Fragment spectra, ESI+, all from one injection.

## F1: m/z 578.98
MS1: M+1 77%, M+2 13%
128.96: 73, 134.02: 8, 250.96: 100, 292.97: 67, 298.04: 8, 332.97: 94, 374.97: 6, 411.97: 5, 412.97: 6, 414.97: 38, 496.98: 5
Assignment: Likely inorganic or metal-containing ion. Estimated probability 0.80. tR 5.6 min.

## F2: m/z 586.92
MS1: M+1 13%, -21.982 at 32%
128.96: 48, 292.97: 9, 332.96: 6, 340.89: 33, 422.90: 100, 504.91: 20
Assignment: Likely inorganic or metal-containing ion. Estimated probability 0.80. tR 5.6 min.

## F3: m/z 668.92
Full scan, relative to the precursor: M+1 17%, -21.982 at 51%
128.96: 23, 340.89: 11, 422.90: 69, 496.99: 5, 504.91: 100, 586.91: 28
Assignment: Likely inorganic or metal-containing ion. Estimated probability 0.80. tR 5.6 min.

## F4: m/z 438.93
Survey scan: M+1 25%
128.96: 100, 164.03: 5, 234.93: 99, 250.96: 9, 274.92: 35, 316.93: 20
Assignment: Likely inorganic or metal-containing ion. Estimated probability 0.80. tR 5.6 min.

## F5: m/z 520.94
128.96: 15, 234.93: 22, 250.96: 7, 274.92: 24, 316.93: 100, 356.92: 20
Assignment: Likely inorganic or metal-containing ion. Estimated probability 0.80. tR 5.6 min.

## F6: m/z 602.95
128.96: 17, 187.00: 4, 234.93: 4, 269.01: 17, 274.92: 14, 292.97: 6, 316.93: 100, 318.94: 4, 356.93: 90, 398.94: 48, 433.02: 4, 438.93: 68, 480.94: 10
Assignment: Likely inorganic or metal-containing ion. Estimated probability 0.80. tR 5.6 min.

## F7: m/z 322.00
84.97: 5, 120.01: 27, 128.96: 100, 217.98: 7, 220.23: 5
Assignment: Likely inorganic or metal-containing ion. Estimated probability 0.80. tR 5.6 min.

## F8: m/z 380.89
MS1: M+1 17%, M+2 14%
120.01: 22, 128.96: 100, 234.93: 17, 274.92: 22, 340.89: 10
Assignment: Likely inorganic or metal-containing ion. Estimated probability 0.80. tR 5.6 min.

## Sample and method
Organism or sample type: Homo sapiens
Acquired on: ABI Sciex 6600 TripleTOF
Preparation in this study: Cells extracted with acetonitrile:methanol:water 2:2:1 with labeled internal standards, homogenized, sonicated, dried, reconstituted in 50% acetonitrile; HILIC (BEH Amide) UPLC with TripleTOF 6600 IDA, positive mode.
Strain: MCF-7
Genotype: wild type
Material: breast cancer cells
This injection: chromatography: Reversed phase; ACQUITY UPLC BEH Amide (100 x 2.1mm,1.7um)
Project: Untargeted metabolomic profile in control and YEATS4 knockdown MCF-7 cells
